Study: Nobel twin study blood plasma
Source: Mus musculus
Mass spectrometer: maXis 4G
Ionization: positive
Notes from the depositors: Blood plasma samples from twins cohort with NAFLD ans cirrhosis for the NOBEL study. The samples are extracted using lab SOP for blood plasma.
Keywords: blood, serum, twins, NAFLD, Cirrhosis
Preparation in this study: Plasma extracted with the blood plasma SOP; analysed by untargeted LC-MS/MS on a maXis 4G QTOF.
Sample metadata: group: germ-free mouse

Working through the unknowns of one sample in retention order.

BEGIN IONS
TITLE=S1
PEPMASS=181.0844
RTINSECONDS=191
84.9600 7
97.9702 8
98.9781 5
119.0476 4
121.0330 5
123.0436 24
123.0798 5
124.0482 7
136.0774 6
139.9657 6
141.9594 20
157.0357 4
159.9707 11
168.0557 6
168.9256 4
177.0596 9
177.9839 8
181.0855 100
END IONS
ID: Reads as inorganic or metal-containing ion. A better scan would help confirm this.

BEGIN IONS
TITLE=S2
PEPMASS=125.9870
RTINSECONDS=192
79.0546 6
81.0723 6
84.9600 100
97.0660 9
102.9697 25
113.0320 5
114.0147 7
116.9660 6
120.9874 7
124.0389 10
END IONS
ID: Reads as inorganic or metal-containing ion.

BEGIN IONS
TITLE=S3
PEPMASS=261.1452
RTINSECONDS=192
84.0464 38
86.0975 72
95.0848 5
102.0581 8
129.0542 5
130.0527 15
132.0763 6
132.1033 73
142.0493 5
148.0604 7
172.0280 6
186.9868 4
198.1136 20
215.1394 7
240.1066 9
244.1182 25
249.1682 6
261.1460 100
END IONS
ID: Tentatively gamma-Glutamylleucine, CC(C)CC(NC(=O)CCC(N)C(=O)O)C(=O)O or a related isomer (C11H20N2O5, [M+H]+). Likely class: Carboxylic acids and derivatives. A better scan would help confirm this.
Annotated peaks: 261.1460: precursor; 215.1394: C10H19N2O3+ loss of CH2O2; 198.1136: C10H16NO3+ loss of CH5NO2; 148.0604: C5H10NO4+; 132.1033: C6H14NO2+; 130.0527: C8H6N2+•; 86.0975: C5H12N+
Structure candidates for C11H20N2O5 [M+H]+, most likely first: gamma-Glu-Ile, CCC(C)C(NC(=O)CCC(N)C(=O)O)C(=O)O 0.29; gamma-Glutamylleucine, CC(C)CC(NC(=O)CCC(N)C(=O)O)C(=O)O 0.28; Glu-Leu, CC(C)CC(NC(=O)C(N)CCC(=O)O)C(=O)O 0.04; 2-[[(4S)-4-amino-4-carboxybutanoyl]amino]hexanoic acid, CCCCC(NC(=O)CCC(N)C(=O)O)C(=O)O 0.03; not listed 0.36

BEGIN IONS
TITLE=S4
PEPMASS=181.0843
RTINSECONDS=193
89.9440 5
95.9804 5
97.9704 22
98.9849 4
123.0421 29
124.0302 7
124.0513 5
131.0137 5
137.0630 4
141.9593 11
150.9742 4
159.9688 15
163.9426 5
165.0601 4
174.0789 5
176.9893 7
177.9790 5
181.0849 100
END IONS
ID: Reads as inorganic or metal-containing ion. A better scan would help confirm this.

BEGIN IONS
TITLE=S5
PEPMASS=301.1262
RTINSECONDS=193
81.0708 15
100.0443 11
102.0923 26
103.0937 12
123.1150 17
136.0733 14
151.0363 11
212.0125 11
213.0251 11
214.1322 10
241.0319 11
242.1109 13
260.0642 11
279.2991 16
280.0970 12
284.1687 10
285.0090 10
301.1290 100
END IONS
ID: By mass alone: 102.0923 C5H12NO+, 81.0708 C6H9+.

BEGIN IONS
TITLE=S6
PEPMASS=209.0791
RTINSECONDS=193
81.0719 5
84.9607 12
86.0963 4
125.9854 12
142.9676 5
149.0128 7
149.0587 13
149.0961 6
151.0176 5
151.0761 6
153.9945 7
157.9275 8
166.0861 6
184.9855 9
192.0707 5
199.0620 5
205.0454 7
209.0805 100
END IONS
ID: Mass differences fit C2H4O2 to 149.0587.

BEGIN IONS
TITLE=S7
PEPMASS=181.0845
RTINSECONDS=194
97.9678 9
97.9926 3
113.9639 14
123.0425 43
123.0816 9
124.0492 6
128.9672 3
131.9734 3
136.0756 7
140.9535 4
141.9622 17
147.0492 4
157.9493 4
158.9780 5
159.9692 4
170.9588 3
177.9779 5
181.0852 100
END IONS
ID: Reads as inorganic or metal-containing ion. A better scan would help confirm this.

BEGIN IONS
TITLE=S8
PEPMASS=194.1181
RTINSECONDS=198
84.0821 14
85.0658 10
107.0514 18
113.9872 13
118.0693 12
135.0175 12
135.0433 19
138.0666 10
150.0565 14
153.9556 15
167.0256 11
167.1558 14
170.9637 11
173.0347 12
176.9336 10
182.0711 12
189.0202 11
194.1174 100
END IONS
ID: Tentative composition C11H16NO2+. A better scan would help confirm this.

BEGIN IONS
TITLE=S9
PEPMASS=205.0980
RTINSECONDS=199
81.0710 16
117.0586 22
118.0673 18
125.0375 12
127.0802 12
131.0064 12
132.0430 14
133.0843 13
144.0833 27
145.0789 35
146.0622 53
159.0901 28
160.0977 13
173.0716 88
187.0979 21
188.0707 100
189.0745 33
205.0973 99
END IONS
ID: Ion formula C11H13N2O2+; adduct and structure open. A better scan would help confirm this.

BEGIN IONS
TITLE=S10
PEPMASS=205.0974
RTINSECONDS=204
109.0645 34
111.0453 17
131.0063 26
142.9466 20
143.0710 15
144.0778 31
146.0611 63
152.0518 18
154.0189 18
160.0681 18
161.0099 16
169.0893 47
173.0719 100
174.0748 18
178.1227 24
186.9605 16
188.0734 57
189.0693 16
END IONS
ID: Mass differences fit CH4O to 173.0719. By mass alone: 111.0453 C6H7O2+.

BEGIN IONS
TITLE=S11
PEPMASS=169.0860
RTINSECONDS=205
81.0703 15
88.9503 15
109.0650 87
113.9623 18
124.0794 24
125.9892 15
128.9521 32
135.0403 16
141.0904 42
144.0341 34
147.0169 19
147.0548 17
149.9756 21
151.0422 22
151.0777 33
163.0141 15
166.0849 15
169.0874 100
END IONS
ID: Ion formula C9H13O3+; adduct and structure open. May be an in-source fragment. Some main peaks are unassigned, so the spectrum may be mixed.

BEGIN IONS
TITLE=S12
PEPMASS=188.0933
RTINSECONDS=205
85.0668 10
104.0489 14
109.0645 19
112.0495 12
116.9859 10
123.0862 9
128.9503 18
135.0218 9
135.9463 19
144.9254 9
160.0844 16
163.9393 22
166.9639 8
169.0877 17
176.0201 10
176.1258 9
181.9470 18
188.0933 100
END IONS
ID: Not annotated.

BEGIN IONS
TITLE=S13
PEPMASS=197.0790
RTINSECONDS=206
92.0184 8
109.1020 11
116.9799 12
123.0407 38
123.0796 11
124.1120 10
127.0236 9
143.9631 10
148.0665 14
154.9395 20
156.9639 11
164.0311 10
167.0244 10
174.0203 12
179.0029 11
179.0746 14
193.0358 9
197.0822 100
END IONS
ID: Mass differences fit C2H2O3 to 123.0796.

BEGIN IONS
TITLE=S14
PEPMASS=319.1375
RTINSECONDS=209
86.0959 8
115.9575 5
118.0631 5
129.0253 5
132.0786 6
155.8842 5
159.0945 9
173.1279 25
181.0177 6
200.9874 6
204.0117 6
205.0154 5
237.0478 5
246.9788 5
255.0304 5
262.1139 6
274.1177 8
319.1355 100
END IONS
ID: Mass differences fit CH3NO to 274.1177.

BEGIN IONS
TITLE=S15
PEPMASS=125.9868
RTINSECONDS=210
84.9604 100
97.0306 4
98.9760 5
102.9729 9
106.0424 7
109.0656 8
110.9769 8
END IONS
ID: Reads as inorganic or metal-containing ion.

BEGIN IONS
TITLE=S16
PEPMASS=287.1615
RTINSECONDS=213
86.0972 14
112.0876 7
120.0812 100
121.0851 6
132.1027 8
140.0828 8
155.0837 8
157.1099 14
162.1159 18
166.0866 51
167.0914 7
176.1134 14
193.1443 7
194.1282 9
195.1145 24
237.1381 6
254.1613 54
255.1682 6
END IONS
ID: By mass alone: 140.0828 C6H10N3O+, 132.1027 C6H14NO2+, 120.0812 C8H10N+, 112.0876 C5H10N3+, 86.0972 C5H12N+. Possible markers: 120.0812 (phenylalanine immonium).

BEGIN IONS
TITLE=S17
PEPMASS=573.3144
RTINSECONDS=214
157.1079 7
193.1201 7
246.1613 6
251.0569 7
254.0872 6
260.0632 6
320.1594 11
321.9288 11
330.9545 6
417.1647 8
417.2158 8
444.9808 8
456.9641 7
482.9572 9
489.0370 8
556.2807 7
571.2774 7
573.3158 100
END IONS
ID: Tentative composition C27H41N8O6+.

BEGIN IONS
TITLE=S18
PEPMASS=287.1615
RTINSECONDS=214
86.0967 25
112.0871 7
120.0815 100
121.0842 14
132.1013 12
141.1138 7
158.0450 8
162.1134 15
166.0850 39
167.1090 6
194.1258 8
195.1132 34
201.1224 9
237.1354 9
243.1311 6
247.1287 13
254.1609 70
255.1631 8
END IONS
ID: By mass alone: 162.1134 C7H16NO3+, 141.1138 C6H13N4+, 120.0815 C8H10N+, 112.0871 C5H10N3+, 86.0967 C5H12N+. Possible markers: 120.0815 (phenylalanine immonium), 86.0967 (leucine or isoleucine immonium).

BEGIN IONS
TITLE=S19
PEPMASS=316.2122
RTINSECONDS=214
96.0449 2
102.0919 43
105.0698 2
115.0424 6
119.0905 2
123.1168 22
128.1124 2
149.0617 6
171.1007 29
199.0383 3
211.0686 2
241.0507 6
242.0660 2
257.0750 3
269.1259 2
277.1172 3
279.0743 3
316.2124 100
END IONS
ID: Tentative composition C16H30NO5+. This spectrum alone may not be enough to confirm it.
Annotated peaks: 316.2124: precursor; 123.1168: C9H15+; 115.0424: C8H5N+•; 105.0698: C8H9+; 102.0919: C5H12NO+; 96.0449: C5H6NO+

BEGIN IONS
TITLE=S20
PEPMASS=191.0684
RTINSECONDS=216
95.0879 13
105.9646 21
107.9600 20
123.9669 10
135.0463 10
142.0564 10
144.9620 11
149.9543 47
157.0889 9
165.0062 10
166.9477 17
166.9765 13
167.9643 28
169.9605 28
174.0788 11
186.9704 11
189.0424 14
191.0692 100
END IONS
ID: Reads as inorganic or metal-containing ion. A better scan would help confirm this.

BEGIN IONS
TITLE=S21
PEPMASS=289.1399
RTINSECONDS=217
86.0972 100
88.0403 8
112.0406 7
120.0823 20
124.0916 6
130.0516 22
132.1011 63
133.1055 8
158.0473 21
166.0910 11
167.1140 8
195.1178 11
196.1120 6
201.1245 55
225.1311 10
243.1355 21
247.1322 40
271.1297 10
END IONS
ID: Likely formula C12H20N2O6 ([M+H]+, ion C12H21N2O6+).
Annotated peaks: 271.1297: C12H19N2O5+ loss of H2O; 243.1355: C11H19N2O4+ loss of CH2O2; 201.1245: C9H17N2O3+ loss of C3H4O3; 130.0516: C5H8NO3+; 120.0823: C8H10N+; 112.0406: C5H6NO2+; 88.0403: C3H6NO2+; 86.0972: C5H12N+

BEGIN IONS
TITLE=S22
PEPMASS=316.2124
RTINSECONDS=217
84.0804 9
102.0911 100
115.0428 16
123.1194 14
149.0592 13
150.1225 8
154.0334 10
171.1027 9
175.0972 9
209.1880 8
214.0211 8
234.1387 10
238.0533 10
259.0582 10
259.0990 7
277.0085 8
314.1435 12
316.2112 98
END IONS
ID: By mass alone: 171.1027 C9H15O3+.

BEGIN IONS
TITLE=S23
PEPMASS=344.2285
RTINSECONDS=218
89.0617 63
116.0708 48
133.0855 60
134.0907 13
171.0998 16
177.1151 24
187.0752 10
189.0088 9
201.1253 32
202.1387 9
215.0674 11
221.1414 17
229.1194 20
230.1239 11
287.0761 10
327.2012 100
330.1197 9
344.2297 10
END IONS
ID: Tentative composition C14H34NO8+. A better scan would help confirm this.

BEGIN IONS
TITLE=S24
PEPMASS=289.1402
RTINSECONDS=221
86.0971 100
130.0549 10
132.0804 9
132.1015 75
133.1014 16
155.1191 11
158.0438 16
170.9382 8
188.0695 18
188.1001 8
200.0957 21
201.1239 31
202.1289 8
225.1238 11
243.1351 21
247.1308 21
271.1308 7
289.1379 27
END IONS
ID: Tentative composition C12H21N2O6+. A better scan would help confirm this.
Annotated peaks: 289.1379: precursor; 271.1308: C12H19N2O5+ loss of H2O; 247.1308: C10H19N2O5+ loss of C2H2O; 243.1351: C11H19N2O4+ loss of CH2O2; 225.1238: C11H17N2O3+ loss of CH2O2 + H2O; 201.1239: C9H17N2O3+ loss of C3H4O3; 200.0957: C12H12N2O+•; 155.1191: C8H15N2O+; 133.1014: C10H13+; 86.0971: C5H12N+

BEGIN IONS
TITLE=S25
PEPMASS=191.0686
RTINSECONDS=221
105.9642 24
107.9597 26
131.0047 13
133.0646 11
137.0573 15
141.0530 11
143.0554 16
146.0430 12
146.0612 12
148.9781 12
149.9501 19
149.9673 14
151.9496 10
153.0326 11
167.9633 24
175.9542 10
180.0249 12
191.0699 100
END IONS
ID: Reads as inorganic or metal-containing ion. A better scan would help confirm this.
